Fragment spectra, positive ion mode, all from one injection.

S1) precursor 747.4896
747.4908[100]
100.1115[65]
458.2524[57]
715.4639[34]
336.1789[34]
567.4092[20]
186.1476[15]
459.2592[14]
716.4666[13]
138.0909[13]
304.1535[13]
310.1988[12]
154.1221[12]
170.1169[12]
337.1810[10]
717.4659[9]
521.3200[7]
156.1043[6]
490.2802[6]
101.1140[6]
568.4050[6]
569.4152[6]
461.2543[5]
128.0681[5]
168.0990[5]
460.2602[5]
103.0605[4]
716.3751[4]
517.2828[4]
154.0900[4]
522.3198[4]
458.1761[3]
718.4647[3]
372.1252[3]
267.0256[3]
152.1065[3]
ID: Tentatively Symplostatin 3, CCC(C)C(C(CC(=O)N1CCCC1C(OC)C(C)C(=O)OC(Cc1ccccc1)C(=O)O)OC)N(C)C(=O)C(NC(=O)C(C(C)C)N(C)C)C(C)C or a related isomer (C40H66N4O9, [M+H]+). It comes off at 3.1 min.
Candidates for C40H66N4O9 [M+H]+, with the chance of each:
- 0.60 Symplostatin 3, CCC(C)C(C(CC(=O)N1CCCC1C(OC)C(C)C(=O)OC(Cc1ccccc1)C(=O)O)OC)N(C)C(=O)C(NC(=O)C(C(C)C)N(C)C)C(C)C
- 0.40 none of these
Assigned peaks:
- 747.4908 = C40H67N4O9+ (precursor)
- 718.4647 = C39H64N3O9+
- 715.4639 = C39H63N4O8+
- 567.4092 = C30H55N4O6+
- 521.3200 = C28H45N2O7+
- 517.2828 = C23H41N4O9+
- 490.2802 = C27H40NO7+
- 461.2543 = C26H37O7+
- 458.2524 = C26H36NO6+
- 336.1789 = C18H26NO5+
- 304.1535 = C17H22NO4+
- 186.1476 = C10H20NO2+
- 170.1169 = C9H16NO2+
- 154.1221 = C9H16NO+
- 152.1065 = C9H14NO+
- 138.0909 = C8H12NO+
- 100.1115 = C6H14N+

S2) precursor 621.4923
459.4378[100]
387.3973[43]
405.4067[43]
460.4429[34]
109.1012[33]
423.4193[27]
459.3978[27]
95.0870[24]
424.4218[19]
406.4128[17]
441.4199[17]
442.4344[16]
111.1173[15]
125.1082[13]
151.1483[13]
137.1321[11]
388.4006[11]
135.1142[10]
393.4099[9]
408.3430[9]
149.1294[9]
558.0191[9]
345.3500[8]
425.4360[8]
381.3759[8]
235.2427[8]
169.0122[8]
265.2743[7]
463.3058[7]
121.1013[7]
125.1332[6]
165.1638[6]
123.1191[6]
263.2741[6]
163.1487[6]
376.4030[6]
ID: C34H69O9+; most likely C34H68O9 as [M+H]+. No structure assigned. It comes off at 6.6 min.

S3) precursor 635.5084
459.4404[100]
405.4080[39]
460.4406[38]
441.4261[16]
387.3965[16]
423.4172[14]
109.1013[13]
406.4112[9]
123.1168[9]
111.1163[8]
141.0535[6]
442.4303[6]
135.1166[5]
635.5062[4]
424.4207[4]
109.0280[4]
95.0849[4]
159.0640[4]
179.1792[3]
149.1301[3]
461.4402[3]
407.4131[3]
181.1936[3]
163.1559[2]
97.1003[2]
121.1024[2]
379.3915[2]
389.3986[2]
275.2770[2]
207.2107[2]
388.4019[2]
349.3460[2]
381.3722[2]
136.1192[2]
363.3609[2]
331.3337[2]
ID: C35H71O9+; most likely C35H70O9 as [M+H]+. No structure assigned. It comes off at 7.2 min.
Assigned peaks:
- 635.5062 = C35H71O9+ (precursor)
- 459.4404 = C28H59O4+
- 423.4172 = C28H55O2+
- 141.0535 = C7H9O3+
- 135.1166 = C10H15+
- 123.1168 = C9H15+
- 111.1163 = C8H15+
- 109.1013 = C8H13+

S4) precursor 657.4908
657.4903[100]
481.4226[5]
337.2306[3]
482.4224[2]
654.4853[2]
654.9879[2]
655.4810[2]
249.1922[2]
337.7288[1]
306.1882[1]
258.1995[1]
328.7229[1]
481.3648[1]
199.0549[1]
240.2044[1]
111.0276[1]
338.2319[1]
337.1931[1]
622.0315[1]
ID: Composition C35H70NaO9+; not identified further. This ion alone may not settle the call. It comes off at 7.2 min.

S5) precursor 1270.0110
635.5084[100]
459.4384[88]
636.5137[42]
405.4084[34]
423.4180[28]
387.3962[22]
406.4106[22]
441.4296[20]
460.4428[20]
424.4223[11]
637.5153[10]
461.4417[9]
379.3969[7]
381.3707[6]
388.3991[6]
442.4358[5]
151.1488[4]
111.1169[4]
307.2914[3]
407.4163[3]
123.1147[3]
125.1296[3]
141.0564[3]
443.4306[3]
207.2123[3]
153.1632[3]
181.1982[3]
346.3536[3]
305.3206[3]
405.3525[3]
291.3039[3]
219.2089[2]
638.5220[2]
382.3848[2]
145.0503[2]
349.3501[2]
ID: Tentative composition C70H141O18+. This ion alone may not settle the call. Some main peaks are unassigned, so the spectrum may be mixed. It comes off at 7.2 min.

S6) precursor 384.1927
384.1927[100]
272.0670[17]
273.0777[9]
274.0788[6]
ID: Tentative composition C24H27NNaO2+. It comes off at 7.8 min.
Candidates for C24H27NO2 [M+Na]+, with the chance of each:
- 0.49 Octocrylene, CCCCC(CC)COC(=O)C(C#N)=C(c1ccccc1)c1ccccc1
- 0.51 none of these
Assigned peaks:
- 384.1927 = C24H27NNaO2+ (precursor)
- 272.0670 = C16H11NNaO2+

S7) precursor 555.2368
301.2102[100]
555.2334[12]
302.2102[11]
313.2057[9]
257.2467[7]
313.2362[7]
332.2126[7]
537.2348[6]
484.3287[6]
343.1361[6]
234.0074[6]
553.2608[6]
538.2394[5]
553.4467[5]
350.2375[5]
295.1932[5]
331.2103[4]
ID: Tentative composition C33H32N4NaO3+. This ion alone may not settle the call. It comes off at 8.2 min.

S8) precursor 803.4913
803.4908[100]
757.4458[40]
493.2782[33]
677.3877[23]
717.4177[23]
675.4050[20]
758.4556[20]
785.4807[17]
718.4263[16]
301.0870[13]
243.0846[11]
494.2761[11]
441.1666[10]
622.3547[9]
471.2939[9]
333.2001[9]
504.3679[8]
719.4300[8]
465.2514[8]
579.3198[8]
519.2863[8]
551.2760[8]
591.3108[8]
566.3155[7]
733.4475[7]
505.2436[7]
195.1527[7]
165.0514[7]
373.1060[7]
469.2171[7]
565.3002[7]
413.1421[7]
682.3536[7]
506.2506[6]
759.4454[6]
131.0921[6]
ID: Losses from the precursor: H2O to 785.4807, C2H6O to 757.4458. It comes off at 8.4 min.

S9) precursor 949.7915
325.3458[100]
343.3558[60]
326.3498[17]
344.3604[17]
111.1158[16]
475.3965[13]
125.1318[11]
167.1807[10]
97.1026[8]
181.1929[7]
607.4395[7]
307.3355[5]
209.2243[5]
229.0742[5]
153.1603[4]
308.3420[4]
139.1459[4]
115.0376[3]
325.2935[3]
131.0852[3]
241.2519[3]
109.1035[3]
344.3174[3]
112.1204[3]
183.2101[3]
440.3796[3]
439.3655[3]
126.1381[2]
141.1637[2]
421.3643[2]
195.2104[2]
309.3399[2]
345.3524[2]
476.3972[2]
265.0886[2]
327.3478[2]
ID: By mass alone: 125.1318 C9H17+, 111.1158 C8H15+. It comes off at 8.6 min.

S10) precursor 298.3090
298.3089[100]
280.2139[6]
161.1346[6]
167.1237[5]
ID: Tentative composition C19H40NO+. It comes off at 9.2 min.

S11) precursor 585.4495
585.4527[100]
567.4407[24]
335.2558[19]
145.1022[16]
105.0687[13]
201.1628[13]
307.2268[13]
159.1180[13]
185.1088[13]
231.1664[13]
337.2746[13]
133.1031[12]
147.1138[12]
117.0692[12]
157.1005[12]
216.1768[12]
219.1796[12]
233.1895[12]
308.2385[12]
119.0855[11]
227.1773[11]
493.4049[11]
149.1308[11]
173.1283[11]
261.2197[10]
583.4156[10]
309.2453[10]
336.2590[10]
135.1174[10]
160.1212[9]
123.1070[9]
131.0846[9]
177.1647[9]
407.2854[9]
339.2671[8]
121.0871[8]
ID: Tentative composition C37H61O5+. It comes off at 9.5 min.

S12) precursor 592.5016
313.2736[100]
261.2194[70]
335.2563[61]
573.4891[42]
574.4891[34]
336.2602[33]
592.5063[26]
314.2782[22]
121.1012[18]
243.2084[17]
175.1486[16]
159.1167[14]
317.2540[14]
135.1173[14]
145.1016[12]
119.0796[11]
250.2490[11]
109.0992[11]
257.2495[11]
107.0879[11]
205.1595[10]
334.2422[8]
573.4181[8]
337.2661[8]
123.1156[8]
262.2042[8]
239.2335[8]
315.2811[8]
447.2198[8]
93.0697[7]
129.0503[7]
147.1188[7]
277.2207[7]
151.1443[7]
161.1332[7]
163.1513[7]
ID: Losses from the precursor: H2O to 574.4891. By mass alone: 159.1167 C12H15+, 123.1156 C9H15+, 121.1012 C9H13+, 93.0697 C7H9+. It comes off at 10.1 min.

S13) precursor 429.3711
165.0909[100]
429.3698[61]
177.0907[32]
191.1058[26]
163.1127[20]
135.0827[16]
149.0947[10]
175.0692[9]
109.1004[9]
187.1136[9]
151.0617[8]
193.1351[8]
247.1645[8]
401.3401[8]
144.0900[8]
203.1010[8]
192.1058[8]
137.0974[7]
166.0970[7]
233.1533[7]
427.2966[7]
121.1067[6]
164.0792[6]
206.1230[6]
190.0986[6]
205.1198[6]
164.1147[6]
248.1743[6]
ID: Ranked ion formulas (unconfirmed): C29H49O2+, score 0.66. Assuming C29H49O2+: assigned ions: 401.3401 C27H45O2+, 233.1533 C15H21O2+, 191.1058 C12H15O2+, 177.0907 C11H13O2+, 165.0909 C10H13O2+, 149.0947 C10H13O+, 109.1004 C8H13+. It comes off at 11.1 min.

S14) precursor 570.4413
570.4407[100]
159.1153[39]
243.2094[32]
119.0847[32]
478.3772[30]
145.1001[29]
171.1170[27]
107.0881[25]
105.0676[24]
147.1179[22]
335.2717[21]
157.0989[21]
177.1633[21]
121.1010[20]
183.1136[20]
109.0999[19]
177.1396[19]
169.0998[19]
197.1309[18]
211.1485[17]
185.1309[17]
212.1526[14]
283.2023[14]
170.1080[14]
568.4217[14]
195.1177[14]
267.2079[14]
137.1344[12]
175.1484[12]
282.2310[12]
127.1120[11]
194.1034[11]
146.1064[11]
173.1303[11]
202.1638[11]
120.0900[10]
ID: By mass alone: 171.1170 C13H15+, 169.0998 C13H13+, 145.1001 C11H13+, 127.1120 C8H15O+, 121.1010 C9H13+, 119.0847 C9H11+, 109.0999 C8H13+. It comes off at 11.2 min.

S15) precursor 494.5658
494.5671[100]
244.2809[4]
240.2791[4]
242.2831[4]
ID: Tentative composition C34H72N+. It comes off at 11.8 min.
Assigned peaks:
- 494.5671 = C34H72N+ (precursor)
- 242.2831 = C16H36N+

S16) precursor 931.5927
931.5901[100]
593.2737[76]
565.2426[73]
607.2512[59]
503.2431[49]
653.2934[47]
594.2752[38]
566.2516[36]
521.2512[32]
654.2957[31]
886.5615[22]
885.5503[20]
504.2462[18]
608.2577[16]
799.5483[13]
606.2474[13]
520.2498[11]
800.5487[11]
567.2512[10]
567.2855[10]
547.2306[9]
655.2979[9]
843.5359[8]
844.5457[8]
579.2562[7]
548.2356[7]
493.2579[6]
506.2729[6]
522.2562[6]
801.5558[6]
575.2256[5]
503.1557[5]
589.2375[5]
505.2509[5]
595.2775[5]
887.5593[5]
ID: Losses from the precursor: C2H6O to 885.5503, C5H8O4 to 799.5483. It comes off at 11.9 min.

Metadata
Source: Alcyonacea (coral)
MS platform: maXis 4G
Preparation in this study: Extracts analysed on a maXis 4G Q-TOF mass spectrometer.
Sample: material: coral extract; method: maXis 4G, LC-MS/MS
Study: SIO coral
Tags: coral
